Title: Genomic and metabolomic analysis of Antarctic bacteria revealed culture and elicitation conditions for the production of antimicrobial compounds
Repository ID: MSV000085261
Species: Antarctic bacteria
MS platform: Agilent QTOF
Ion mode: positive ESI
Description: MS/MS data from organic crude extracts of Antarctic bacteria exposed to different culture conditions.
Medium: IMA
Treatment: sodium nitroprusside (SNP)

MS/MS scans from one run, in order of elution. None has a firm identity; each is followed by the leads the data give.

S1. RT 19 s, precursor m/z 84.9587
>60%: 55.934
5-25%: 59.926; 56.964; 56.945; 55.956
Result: Reads as inorganic or metal-containing ion. Estimated probability 0.80.

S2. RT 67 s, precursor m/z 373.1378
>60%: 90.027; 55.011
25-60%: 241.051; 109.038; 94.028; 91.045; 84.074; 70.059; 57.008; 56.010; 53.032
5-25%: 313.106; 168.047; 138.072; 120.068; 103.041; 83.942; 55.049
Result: Ion formula probably C17H22N2NaO6+. This ion alone may not settle the call. Some main peaks are unassigned, so the spectrum may be mixed.

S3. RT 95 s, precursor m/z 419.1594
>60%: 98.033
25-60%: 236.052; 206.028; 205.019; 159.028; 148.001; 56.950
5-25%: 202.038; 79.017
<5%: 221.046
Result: Tentative formulas, best first: C22H22F3N2O3+ (88% of fragment height). If right, neutral C22H21F3N2O3, [M+H]+.

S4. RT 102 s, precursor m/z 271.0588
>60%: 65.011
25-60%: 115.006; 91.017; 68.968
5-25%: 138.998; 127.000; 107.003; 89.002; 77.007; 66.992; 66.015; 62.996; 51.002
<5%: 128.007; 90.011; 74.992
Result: Composition C15H11O5+; not identified further. This scan alone may not settle the call. Some main peaks are unassigned, so the spectrum may be mixed.

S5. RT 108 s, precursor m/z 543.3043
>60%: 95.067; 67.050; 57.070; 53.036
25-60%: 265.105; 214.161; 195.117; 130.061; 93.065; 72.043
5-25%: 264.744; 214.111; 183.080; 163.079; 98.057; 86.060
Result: Small ions: 86.060 C4H8NO+, 72.043 C3H6NO+, 57.070 C4H9+.

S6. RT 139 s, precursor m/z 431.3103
>60%: 70.028 [C3H4NO+]; 60.043 [C2H6NO+]; 55.053 [C4H7+]
25-60%: 69.070 [C5H9+]; 57.068 [C4H9+]
5-25%: 182.078; 133.023 [C3H5N2O4+]; 116.030; 97.104; 95.081; 83.085 [C6H11+]; 81.068 [C6H9+]; 79.051; 77.037 [C6H5+]; 70.064 [C4H8N+]; 67.057; 56.013 [C2H2NO+]; 55.018 [C3H3O+]
Result: Ion formula probably C22H43N2O6+. Estimated probability 0.83.
Chance of each structure for C22H42N2O6 [M+H]+: N-3-hydroxy-13-methyl-hexadecanoyl glycyl-serine, CC(C)CCCCCCCCCCCC(O)CC(=O)NCC(=O)NC(CO)C(=O)O: 30%; CCCCCCCCCCCCCCC(O)CC(=O)NCC(=O)NC(CO)C(=O)O (in silico): 5%; CCCC(C)CCCCCCCCCC(O)CC(=O)NCC(=O)NC(CO)C(=O)O: 4%; something else: 61%

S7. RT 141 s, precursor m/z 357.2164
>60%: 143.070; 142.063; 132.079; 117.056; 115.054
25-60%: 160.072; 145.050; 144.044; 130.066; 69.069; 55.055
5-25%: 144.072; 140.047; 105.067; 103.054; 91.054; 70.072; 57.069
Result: Small ions: 103.054 C8H7+, 69.069 C5H9+, 57.069 C4H9+, 55.055 C4H7+. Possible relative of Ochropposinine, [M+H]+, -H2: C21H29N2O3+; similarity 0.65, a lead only.

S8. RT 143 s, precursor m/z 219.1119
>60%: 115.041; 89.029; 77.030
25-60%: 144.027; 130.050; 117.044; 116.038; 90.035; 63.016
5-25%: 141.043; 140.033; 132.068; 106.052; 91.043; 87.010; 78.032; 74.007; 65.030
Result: Ion formula probably C12H15N2O2+. Some main peaks are unassigned, so the spectrum may be mixed.

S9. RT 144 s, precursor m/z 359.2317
>60%: 142.049 [C6H8NO3+]; 130.048 [C5H8NO3+]; 117.042; 115.040 [C5H7O3+]
25-60%: 160.058; 145.034; 144.026; 143.056; 132.064 [C5H10NO3+]; 81.060; 67.046; 57.062
5-25%: 161.056; 146.039; 116.041; 79.046; 59.040; 55.047
Result: C21H31N2O3+; most likely C21H30N2O3 as [M+H]+. No structure assigned. Likely class: Carboxylic acids and derivatives. This scan alone may not settle the call. Estimated probability 0.92.
Chance of each structure for C21H30N2O3 [M+H]+: CCCCCCCCC(=O)NC(Cc1c[nH]c2ccccc12)C(=O)OC (in silico): 16%; something else: 84%

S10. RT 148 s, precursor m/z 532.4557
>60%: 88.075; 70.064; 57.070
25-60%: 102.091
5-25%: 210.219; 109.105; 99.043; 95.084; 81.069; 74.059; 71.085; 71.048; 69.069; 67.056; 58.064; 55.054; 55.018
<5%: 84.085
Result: Tentative formulas, best first: C30H62NO6+ (86% of fragment height). If C30H62NO6+: assigned ions: 210.219 C14H28N+, 99.043 C5H7O2+, 95.084 C7H11+, 81.069 C6H9+, 71.085 C5H11+, 71.048 C4H7O+, 69.069 C5H9+, 57.070 C4H9+, 55.054 C4H7+, 55.018 C3H3O+.

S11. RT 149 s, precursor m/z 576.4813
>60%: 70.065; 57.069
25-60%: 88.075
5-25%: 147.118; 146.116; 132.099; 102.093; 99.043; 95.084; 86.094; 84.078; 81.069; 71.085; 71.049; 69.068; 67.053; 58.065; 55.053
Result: Tentative formulas, best first: C32H66NO7+ (81% of fragment height). If C32H66NO7+: fragment formulas: 147.118 C11H15+, 99.043 C5H7O2+, 95.084 C7H11+, 81.069 C6H9+, 71.085 C5H11+, 71.049 C4H7O+, 69.068 C5H9+, 67.053 C5H7+, 57.069 C4H9+, 55.053 C4H7+.

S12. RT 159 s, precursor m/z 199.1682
>60%: 55.054 [C4H7+]
25-60%: 77.034; 55.017 [C3H3O+]
5-25%: 139.050
Result: C12H23O2+; most likely C12H22O2 as [M+H]+. No structure assigned. Estimated probability 0.78.

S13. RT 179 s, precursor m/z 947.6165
>60%: 362.187; 306.124
5-25%: 363.190; 307.125; 250.061; 57.069 [C4H9+]
<5%: 418.247
Result: Ion formula probably C56H89N2O6P2+. This ion alone may not settle the call. Estimated probability 0.74.

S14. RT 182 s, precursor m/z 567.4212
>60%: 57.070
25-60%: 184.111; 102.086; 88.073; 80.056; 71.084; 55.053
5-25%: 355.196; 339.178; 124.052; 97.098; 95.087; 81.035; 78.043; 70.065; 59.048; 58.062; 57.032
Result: Small ions: 71.084 C5H11+, 70.065 C4H8N+, 59.048 C3H7O+, 57.070 C4H9+, 57.032 C3H5O+, 55.053 C4H7+. Commonly read as 70.065 (proline immonium), though other structures fit.

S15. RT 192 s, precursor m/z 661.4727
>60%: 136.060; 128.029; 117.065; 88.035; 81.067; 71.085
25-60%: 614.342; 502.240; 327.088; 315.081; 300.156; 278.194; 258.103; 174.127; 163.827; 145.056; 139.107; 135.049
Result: Small ions: 71.085 C5H11+.
